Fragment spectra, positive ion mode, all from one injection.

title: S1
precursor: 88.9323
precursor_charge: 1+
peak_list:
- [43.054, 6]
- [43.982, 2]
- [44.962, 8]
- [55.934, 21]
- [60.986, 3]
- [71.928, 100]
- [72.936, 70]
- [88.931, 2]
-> Likely inorganic or metal-containing ion. Eluted at 9.0 min.

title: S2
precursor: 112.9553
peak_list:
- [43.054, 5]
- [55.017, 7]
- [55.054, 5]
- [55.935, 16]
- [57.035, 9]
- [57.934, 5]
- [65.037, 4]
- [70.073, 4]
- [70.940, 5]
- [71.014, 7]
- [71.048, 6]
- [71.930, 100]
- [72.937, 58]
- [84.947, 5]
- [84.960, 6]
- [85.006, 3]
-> Likely inorganic or metal-containing ion. Eluted at 9.1 min.

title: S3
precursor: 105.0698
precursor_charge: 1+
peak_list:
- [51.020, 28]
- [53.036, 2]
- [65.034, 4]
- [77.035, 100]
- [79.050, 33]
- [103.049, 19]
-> Ion formula C8H9+; adduct and structure open. This scan alone may not settle the call. Some main peaks are unassigned, so the spectrum may be mixed. Eluted at 8.9 min.

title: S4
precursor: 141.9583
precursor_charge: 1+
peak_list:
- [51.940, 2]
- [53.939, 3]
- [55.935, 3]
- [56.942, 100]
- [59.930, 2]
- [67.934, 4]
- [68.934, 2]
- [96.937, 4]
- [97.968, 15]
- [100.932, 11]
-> Likely inorganic or metal-containing ion. Eluted at 9.0 min.

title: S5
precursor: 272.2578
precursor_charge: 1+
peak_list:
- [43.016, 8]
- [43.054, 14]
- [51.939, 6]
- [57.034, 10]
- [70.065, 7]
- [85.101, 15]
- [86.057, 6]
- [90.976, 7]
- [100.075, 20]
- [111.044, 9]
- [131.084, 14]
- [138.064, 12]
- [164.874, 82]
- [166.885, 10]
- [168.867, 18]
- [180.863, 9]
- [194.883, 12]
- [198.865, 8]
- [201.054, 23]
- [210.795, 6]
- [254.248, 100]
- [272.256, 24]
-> Ion formula C16H34NO2+; adduct and structure open. Eluted at 9.1 min.

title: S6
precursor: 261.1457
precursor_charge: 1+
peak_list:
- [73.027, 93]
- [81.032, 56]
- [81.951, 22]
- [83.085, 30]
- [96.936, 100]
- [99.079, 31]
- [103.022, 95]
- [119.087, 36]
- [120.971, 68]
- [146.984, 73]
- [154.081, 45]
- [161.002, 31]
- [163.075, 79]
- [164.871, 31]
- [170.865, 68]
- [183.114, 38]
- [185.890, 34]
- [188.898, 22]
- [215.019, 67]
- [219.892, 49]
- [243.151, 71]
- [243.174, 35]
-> Tentative composition C14H22NaO3+. Another ion of the same compound would help confirm this. Some main peaks are unassigned, so the spectrum may be mixed. Eluted at 9.0 min.

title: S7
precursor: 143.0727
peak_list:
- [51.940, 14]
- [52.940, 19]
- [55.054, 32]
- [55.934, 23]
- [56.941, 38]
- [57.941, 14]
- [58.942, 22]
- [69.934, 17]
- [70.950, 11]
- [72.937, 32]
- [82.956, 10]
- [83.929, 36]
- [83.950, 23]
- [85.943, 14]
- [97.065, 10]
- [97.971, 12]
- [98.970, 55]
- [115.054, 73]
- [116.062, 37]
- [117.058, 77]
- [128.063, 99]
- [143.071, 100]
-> Precursor loses HCN to 116.062, CH2O2 to 97.065. Fragments with one fitting formula: 115.054 C9H7+, 97.065 C6H9O+. No formula scored well. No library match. Eluted at 9.7 min.

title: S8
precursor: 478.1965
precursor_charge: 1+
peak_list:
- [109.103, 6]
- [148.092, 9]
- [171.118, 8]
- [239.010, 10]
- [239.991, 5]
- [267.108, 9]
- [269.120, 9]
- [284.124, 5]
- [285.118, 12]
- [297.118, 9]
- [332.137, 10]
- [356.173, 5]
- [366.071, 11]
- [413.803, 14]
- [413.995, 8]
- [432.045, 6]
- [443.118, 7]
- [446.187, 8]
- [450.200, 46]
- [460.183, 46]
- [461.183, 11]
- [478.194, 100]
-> Tentative composition C26H28N3O6+. Eluted at 9.7 min.
Peaks: 267.108: C13H17NO5+•; 269.120: C20H15N+•; 285.118: C13H19NO6+•; 297.118: C14H19NO6+•; 332.137: C20H18N3O2+; 356.173: C23H22N3O+; 366.071: C18H12N3O6+; 450.200: C25H28N3O5+ (CO lost); 460.183: C26H26N3O5+ (H2O lost); 478.194: C26H28N3O6+ (precursor)

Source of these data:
Organism or sample type: Homo sapiens
Instrument: 6545 Q-TOF LC/MS
Method: reversed-phase LC
Dose: 5 uL injection
Study: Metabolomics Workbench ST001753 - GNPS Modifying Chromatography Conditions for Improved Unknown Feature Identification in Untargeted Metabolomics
